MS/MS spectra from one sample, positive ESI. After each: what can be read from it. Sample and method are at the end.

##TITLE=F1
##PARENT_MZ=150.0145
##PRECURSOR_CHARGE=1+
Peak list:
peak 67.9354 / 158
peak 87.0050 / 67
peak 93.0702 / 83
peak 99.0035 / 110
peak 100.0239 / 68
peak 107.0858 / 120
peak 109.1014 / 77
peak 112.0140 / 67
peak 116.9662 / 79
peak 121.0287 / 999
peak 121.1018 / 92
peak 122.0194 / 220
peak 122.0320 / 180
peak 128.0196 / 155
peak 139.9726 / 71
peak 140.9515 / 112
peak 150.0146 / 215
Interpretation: Losses from the precursor: CO to 122.0194. No confident formula. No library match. Retention 333 s.

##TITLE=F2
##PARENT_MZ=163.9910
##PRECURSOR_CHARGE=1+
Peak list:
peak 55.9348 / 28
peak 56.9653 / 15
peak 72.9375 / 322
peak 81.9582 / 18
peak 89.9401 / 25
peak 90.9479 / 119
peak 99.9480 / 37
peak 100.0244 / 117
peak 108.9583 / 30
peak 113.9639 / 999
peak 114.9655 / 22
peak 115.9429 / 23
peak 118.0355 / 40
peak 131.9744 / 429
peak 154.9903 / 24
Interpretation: Reads as inorganic or metal-containing ion. Confidence 0.80. Retention 468 s.

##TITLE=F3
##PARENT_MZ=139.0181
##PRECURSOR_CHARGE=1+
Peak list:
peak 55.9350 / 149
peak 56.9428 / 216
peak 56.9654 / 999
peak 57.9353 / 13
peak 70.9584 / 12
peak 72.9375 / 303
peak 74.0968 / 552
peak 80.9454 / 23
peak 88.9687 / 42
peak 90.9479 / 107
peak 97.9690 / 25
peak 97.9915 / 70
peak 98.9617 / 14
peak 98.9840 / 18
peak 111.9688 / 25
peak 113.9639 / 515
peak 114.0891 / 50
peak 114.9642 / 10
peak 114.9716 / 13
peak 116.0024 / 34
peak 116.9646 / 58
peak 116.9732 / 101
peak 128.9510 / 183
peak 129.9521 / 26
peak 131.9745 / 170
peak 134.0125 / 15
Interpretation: Reads as inorganic or metal-containing ion. Confidence 0.80. Retention 257 s.

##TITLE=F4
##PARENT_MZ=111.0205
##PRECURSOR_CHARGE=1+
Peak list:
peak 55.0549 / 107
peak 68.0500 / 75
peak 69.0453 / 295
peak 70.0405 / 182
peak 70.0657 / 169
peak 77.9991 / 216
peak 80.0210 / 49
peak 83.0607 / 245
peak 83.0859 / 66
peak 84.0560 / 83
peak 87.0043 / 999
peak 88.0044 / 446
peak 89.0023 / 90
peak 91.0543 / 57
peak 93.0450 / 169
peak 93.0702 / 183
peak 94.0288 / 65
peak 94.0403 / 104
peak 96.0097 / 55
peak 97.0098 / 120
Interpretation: No confident formula. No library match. Retention 525 s.

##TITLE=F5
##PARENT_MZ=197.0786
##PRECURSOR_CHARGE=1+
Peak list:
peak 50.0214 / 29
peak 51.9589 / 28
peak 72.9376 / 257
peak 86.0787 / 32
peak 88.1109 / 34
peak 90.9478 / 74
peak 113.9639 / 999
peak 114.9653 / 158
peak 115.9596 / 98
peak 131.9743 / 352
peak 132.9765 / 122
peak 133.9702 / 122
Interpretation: Reads as inorganic or metal-containing ion. Confidence 0.80. Retention 204 s.

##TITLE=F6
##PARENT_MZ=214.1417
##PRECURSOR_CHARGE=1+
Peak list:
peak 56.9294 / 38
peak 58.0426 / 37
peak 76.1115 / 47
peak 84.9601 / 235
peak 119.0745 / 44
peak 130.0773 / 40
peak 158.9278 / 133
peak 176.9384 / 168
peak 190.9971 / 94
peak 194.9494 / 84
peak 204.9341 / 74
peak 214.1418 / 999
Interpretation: Composition C9H21NNaO3+; not identified further. Another ion of the same compound would help confirm this. Retention 18 s.

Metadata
MS platform: Q Exactive
Run type: blank
Method: C18 RP, positive, Q Exactive
Study: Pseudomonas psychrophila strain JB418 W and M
Tags: bacteria, cheese culture
